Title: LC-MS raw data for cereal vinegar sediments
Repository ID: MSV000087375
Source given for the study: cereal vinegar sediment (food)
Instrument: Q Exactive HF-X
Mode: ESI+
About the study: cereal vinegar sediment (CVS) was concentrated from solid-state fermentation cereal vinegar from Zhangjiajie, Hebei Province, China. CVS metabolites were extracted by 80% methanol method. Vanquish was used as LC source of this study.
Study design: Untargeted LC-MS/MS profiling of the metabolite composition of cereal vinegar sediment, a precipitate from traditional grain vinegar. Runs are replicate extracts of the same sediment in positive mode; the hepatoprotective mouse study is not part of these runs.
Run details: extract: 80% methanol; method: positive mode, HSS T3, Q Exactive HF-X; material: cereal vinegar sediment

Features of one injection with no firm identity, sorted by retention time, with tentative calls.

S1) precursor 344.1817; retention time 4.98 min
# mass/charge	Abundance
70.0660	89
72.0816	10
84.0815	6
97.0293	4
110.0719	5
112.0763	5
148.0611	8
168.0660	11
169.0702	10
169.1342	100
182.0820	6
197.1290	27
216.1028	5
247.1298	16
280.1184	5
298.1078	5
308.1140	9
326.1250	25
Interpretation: Tentatively Pro-Val-Glu, CC(C)C(NC(=O)C1CCCN1)C(=O)NC(CCC(=O)O)C(=O)O or a related isomer (C15H25N3O6, [M+H]+). Confidence 0.51.
Peaks:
m/z 280.1184 C14H18NO5+ loss of CH8N2O
m/z 247.1298 C10H19N2O5+ loss of C5H7NO
m/z 216.1028 C13H14NO2+
m/z 197.1290 C10H17N2O2+
m/z 182.0820 C9H12NO3+
m/z 169.1342 C9H17N2O+
m/z 168.0660 C8H10NO3+
m/z 148.0611 C5H10NO4+
m/z 112.0763 C6H10NO+
m/z 110.0719 C5H8N3+
m/z 97.0293 C5H5O2+
m/z 84.0815 C5H10N+
m/z 72.0816 C4H10N+
m/z 70.0660 C4H8N+

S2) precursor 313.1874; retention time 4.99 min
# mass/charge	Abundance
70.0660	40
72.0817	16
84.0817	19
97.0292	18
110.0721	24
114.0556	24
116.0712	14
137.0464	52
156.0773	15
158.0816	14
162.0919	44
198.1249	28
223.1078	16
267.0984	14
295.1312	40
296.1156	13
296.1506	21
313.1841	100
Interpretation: Small ions: 158.0816 C7H12NO3+, 156.0773 C6H10N3O2+, 137.0464 C5H5N4O+, 116.0712 C5H10NO2+, 114.0556 C5H8NO2+, 110.0721 C5H8N3+, 97.0292 C5H5O2+, 84.0817 C5H10N+, 72.0817 C4H10N+, 70.0660 C4H8N+. Often a marker: 110.0721 (histidine immonium), 84.0817 (lysine or pipecolate immonium), 70.0660 (proline immonium); isomers are possible.

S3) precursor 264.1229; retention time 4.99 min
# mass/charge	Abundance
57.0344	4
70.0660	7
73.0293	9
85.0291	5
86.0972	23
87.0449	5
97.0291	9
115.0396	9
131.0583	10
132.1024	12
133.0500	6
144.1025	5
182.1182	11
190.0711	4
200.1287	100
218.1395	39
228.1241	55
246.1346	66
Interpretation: Best ion formula, uncertain: C14H18NO4+. Another ion of the same compound would help confirm this.

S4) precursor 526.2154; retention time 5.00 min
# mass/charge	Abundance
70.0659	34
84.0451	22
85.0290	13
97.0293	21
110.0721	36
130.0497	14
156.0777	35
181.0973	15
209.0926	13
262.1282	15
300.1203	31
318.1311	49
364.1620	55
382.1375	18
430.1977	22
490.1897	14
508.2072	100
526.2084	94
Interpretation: Losses from the precursor: H2O to 508.2072. Small ions: 156.0777 C6H10N3O2+, 110.0721 C5H8N3+, 97.0293 C5H5O2+, 85.0290 C4H5O2+, 84.0451 C4H6NO+, 70.0659 C4H8N+. Often a marker: 110.0721 (histidine immonium), 84.0451 (glutamate or glutamine fragment), 70.0659 (proline immonium); isomers are possible. Candidate ion formulas, none certain: C22H32N5O10+ (96% of fragment height).

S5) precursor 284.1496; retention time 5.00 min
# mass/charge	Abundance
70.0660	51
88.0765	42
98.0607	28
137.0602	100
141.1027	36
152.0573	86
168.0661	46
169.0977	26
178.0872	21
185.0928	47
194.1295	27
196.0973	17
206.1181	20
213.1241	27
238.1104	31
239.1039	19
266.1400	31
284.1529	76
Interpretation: Likely formula C14H21NO5 ([M+H]+, ion C14H22NO5+). This scan alone may not settle the call. Confidence 0.82.
Peaks:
m/z 284.1529 C14H22NO5+ precursor
m/z 266.1400 C14H20NO4+ loss of H2O
m/z 206.1181 C12H16NO2+ loss of C2H6O3
m/z 196.0973 C10H14NO3+ loss of C4H8O2
m/z 178.0872 C10H12NO2+
m/z 168.0661 C8H10NO3+
m/z 137.0602 C8H9O2+
m/z 98.0607 C5H8NO+
m/z 88.0765 C4H10NO+
m/z 70.0660 C4H8N+

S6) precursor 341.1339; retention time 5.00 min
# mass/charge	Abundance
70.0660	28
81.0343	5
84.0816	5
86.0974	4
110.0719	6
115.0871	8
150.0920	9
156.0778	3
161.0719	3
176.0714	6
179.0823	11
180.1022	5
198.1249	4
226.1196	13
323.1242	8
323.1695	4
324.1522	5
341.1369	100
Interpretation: Best ion formula, uncertain: C15H21N2O7+. The call may need more than this one scan. Confidence 0.77.
Peaks:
m/z 341.1369 C15H21N2O7+ precursor
m/z 323.1242 C15H19N2O6+ loss of H2O
m/z 180.1022 C10H14NO2+
m/z 179.0823 C9H11N2O2+
m/z 176.0714 C10H10NO2+
m/z 161.0719 C9H9N2O+
m/z 150.0920 C9H12NO+
m/z 115.0871 C5H11N2O+
m/z 86.0974 C5H12N+
m/z 84.0816 C5H10N+
m/z 81.0343 C5H5O+
m/z 70.0660 C4H8N+

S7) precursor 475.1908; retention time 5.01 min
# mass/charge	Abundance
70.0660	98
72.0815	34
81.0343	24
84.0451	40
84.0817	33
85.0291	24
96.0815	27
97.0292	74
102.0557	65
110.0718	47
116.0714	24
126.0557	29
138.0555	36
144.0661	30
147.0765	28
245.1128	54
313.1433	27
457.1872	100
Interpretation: Small ions: 147.0765 C5H11N2O3+, 144.0661 C6H10NO3+, 138.0555 C7H8NO2+, 126.0557 C6H8NO2+, 116.0714 C5H10NO2+, 110.0718 C5H8N3+, 102.0557 C4H8NO2+, 97.0292 C5H5O2+, 96.0815 C6H10N+, 85.0291 C4H5O2+, 84.0817 C5H10N+, 84.0451 C4H6NO+, 81.0343 C5H5O+, 72.0815 C4H10N+, 70.0660 C4H8N+. Often a marker: 110.0718 (histidine immonium), 84.0817 (lysine or pipecolate immonium), 84.0451 (glutamate or glutamine fragment); isomers are possible.

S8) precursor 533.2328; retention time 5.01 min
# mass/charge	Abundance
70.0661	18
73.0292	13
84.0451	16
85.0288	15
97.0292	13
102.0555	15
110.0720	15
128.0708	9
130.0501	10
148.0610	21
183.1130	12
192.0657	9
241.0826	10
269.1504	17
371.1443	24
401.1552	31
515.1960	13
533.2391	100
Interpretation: Small ions: 130.0501 C5H8NO3+, 128.0708 C6H10NO2+, 110.0720 C5H8N3+, 102.0555 C4H8NO2+, 97.0292 C5H5O2+, 85.0288 C4H5O2+, 84.0451 C4H6NO+, 73.0292 C3H5O2+, 70.0661 C4H8N+. Often a marker: 110.0720 (histidine immonium), 84.0451 (glutamate or glutamine fragment), 70.0661 (proline immonium); isomers are possible. Candidate ion formulas, none certain: C23H37N2O12+ (90% of fragment height).
